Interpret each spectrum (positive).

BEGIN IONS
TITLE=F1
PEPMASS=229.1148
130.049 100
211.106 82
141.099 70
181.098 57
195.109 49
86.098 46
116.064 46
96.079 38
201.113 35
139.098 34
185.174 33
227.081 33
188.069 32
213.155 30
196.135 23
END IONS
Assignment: Neutral losses: H2O to 211.106. Low-mass fragments fit 86.098 C5H12N+. Commonly read as 86.098 (leucine or isoleucine immonium), though other structures fit. tR 1.8 min.

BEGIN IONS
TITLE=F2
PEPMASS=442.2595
244.126 100 C5H18N5O6+
230.112 96
231.162 15 C13H19N4+
245.123 11 C9H17N4O4+
344.164 10
213.134 9 C9H17N4O2+
231.112 8
226.054 8 C7H8N5O4+
206.121 8
185.094 7
440.119 7
173.124 7
332.199 7 C18H26N3O3+
203.100 6
213.079 6
338.051 6
205.108 6
227.877 6
229.038 6
230.073 6 C15H8N3+
265.096 5
341.074 5
215.140 5 C10H19N2O3+
179.027 5
147.075 5
185.160 5
377.014 5
252.999 5
END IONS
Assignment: Likely formula C20H35N5O6 ([M+H]+, ion C20H36N5O6+). This scan alone may not settle the call. tR 1.1 min.
Possible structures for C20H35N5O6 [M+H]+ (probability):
- CCC(C)C(N)C(=O)NC(C(=O)N1CCCC1C(=O)NC(CC(N)=O)C(=O)O)C(C)C (in silico): 0.07
- CC(C)CC(N)C(=O)NC(C(=O)N1CCCC1C(=O)NC(CC(N)=O)C(=O)O)C(C)C (in silico): 0.03
- other: 0.90

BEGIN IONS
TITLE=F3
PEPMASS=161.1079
144.080 100 C10H10N+
161.108 50 C10H13N2+ (precursor)
145.084 19
120.052 16
90.053 15
102.085 14
113.967 6
END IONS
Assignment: Likely formula C10H12N2 ([M+H]+, ion C10H13N2+). Class: Indoles and derivatives. tR 1.7 min.
Possible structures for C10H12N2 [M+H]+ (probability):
- Tryptamine, NCCc1c[nH]c2ccccc12: 0.35
- other: 0.65

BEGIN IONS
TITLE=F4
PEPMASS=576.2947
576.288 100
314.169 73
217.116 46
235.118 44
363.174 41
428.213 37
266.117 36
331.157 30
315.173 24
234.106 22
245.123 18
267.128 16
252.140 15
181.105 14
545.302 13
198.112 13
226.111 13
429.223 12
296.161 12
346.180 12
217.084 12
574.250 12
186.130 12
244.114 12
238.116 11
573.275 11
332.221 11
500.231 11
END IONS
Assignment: Formula candidates: C27H47NO10P+, score 0.12. tR 2.3 min.

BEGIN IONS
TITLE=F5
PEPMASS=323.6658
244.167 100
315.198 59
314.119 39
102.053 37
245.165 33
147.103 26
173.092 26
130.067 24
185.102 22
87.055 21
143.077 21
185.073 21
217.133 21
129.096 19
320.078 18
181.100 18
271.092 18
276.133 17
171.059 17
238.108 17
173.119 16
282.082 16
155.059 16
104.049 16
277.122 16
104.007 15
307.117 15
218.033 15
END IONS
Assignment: Low-mass fragments fit 102.053 C4H8NO2+, 87.055 C3H7N2O+. tR 0.9 min.

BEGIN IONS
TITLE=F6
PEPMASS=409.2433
215.136 100
195.112 70 C10H15N2O2+
169.130 52
197.129 51 C10H17N2O2+
298.174 32 C14H24N3O4+
216.147 17
294.183 17 C15H24N3O3+
253.123 14 C17H17O2+
186.085 13 C7H12N3O3+
167.110 13
292.164 12 C15H22N3O3+
217.113 12
312.182 12 C16H26NO5+
195.078 11 C9H11N2O3+
196.110 11
285.153 11 C12H21N4O4+
183.150 10 C10H19N2O+
211.142 10
227.174 10 C12H23N2O2+
139.123 9 C8H15N2+
181.094 9 C4H13N4O4+
243.122 9 C12H19O5+
284.126 9
298.128 9
218.122 8
363.229 7
120.082 7 C8H10N+
199.150 7
END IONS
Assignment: Likely formula C20H32N4O5 ([M+H]+, ion C20H33N4O5+). This scan alone may not settle the call. tR 2.6 min.

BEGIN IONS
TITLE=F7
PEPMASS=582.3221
582.323 100 C26H44N7O8+ (precursor)
129.104 21 C6H13N2O+
215.136 21
240.129 11 C6H18N5O5+
344.187 6
351.173 6 C14H27N2O8+
343.240 4 C21H31N2O2+
167.082 3 C8H11N2O2+
212.107 3
195.079 3 C14H11O+
484.224 3
465.258 3
325.229 3 C21H29N2O+
227.107 3 C15H15O2+
180.077 3 C8H10N3O2+
238.116 3
182.075 3
249.124 3 C13H17N2O3+
324.114 2 C9H18N5O8+
360.129 2 C11H18N7O7+
169.141 2
367.152 2 C17H23N2O7+
528.619 2
244.110 2
130.109 2
216.153 2
482.279 2
359.233 2 C21H31N2O3+
END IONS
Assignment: Likely formula C26H43N7O8 ([M+H]+, ion C26H44N7O8+). Class: Polypeptides. This scan alone may not settle the call. tR 1.6 min.
Possible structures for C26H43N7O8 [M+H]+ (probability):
- CC(C)C(NC(=O)C1CCCN1C(=O)C(CCCCN)NC(=O)C(CCC(N)=O)NC(=O)C1CCC(=O)N1)C(=O)O (in silico): 0.15
- other: 0.85

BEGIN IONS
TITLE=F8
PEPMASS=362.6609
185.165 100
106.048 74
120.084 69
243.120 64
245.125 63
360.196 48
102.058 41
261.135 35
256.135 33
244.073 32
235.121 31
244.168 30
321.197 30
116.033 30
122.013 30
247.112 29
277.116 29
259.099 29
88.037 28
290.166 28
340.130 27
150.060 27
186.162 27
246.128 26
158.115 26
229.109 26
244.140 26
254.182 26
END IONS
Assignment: Low-mass fragments fit 116.033 C4H6NO3+, 106.048 C3H8NO3+, 88.037 C3H6NO2+. tR 2.4 min.

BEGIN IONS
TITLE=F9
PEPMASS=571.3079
230.112 100 C9H16N3O4+
571.307 23 C25H43N6O9+ (precursor)
215.136 17
243.132 15
231.117 12
329.180 8
217.135 7 C13H17N2O+
244.127 7
133.058 5
129.106 4
569.178 4
END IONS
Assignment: Likely formula C25H42N6O9 ([M+H]+, ion C25H43N6O9+). This scan alone may not settle the call. tR 2.3 min.
Possible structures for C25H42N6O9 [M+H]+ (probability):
- CCC(C)C(NC(=O)C(N)CCC(=O)O)C(=O)NC(C(=O)N1CCCC1C(=O)NC(CC(N)=O)C(=O)O)C(C)C: 0.10
- other: 0.90

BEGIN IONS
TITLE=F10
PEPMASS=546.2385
332.142 100
333.149 33 C10H25N2O10+
203.100 26
187.098 24
331.153 20
546.238 18 C22H36N5O11+ (precursor)
215.143 17 C15H19O+
185.092 16 C8H13N2O3+
316.181 13
296.126 12
167.078 11
185.020 11 C6H5N2O5+
169.072 10
297.062 9
142.072 9
217.081 9 C8H13N2O5+
235.056 9
289.039 9
431.200 9
335.151 9
377.244 9 C21H33N2O4+
183.152 9
528.213 8
351.155 8 C17H23N2O6+
205.091 8 C6H13N4O4+
216.146 8
230.118 8 C14H16NO2+
313.166 8 C16H25O6+
END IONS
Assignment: Likely formula C22H35N5O11 ([M+H]+, ion C22H36N5O11+). This scan alone may not settle the call. tR 1.3 min.
Possible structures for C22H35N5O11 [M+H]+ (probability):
- CC(C)C(NC(=O)C(N)CC(=O)O)C(=O)N1CCCC1C(=O)NC(CO)C(=O)NC(CCC(=O)O)C(=O)O (in silico): 0.08
- CC(C)C(N)C(=O)NC(CC(=O)O)C(=O)N1CCCC1C(=O)NC(CO)C(=O)NC(CCC(=O)O)C(=O)O (in silico): 0.03
- other: 0.89

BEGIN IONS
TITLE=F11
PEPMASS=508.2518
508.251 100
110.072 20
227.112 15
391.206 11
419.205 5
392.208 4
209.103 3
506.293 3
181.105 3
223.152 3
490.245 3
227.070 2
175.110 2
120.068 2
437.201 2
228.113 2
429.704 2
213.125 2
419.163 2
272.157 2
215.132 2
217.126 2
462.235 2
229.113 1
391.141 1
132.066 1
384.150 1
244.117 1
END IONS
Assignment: Neutral losses: H2O to 490.245. Formula candidates: C19H43NO12P+, score 0.13. tR 2.1 min.

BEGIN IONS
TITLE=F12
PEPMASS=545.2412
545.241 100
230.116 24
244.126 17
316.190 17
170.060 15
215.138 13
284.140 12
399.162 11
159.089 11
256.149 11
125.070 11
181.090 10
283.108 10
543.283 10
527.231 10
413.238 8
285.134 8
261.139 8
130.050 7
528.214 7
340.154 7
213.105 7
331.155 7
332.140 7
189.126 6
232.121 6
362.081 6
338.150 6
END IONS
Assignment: Neutral losses: NH3 to 528.214, H2O to 527.231. Formula candidates: C33H34N2NaO4+, score 0.52; C27H37N4O6S+, score 0.21; C23H37N4O11+, score 0.15. The first would be C33H34N2O4 as [M+Na]+. Under C33H34N2NaO4+: fragment formulas: 528.214 C33H31NNaO4+, 527.231 C33H32N2NaO3+, 399.162 C26H23O4+, 285.134 C18H18N2Na+, 256.149 C11H23NNaO4+, 170.060 C11H8NO+, 159.089 C8H12N2Na+, 130.050 C5H8NO3+, 125.070 C6H9N2O+. tR 2.0 min.

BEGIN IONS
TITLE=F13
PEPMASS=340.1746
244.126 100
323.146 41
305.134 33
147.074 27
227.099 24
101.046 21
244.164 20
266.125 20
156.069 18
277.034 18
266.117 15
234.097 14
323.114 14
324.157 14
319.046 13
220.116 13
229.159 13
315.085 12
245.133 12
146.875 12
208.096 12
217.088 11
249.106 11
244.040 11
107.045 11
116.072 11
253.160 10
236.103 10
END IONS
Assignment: Tentative composition C17H26NO6+. Much of the strong signal is not assigned to this ion. tR 1.7 min.

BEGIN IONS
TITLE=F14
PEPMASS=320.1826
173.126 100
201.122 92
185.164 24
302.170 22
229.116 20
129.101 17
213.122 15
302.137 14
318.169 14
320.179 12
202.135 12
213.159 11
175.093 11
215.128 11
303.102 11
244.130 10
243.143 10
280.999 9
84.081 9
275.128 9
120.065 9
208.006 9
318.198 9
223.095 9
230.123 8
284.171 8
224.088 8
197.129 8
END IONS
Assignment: Neutral losses: H2O to 302.170. Low-mass fragments fit 120.065 C4H10NO3+, 84.081 C5H10N+. Formula candidates: C13H26N3O6+, score 0.28. tR 0.8 min.

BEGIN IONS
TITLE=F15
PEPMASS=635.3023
635.298 100 C29H43N6O10+ (precursor)
421.159 65
215.139 56 C10H19N2O3+
633.318 51
632.301 46
217.116 45
203.085 44 C16H11+
632.349 44
341.181 38
258.084 38
430.203 36
249.121 32
293.133 32
203.106 31
292.122 30 C9H18N5O6+
194.099 29
175.089 28
317.103 28
317.132 28
329.182 27
173.054 24
249.093 24
458.060 24
185.142 23
136.071 23 C3H10N3O3+
181.098 23 C9H13N2O2+
626.685 23
182.105 23
END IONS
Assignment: Likely formula C29H42N6O10 ([M+H]+, ion C29H43N6O10+). This scan alone may not settle the call. tR 2.3 min.
Possible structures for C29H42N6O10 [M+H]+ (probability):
- CC(C)C(NC(=O)C1CCCN1C(=O)C(CCC(=O)O)NC(=O)C(CCC(N)=O)NC(=O)C(N)Cc1ccc(O)cc1)C(=O)O (in silico): 0.15
- other: 0.85

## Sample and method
Instrument: maXis
Run type: blank
Title: Staphylococcus healthy skin isolates
MassIVE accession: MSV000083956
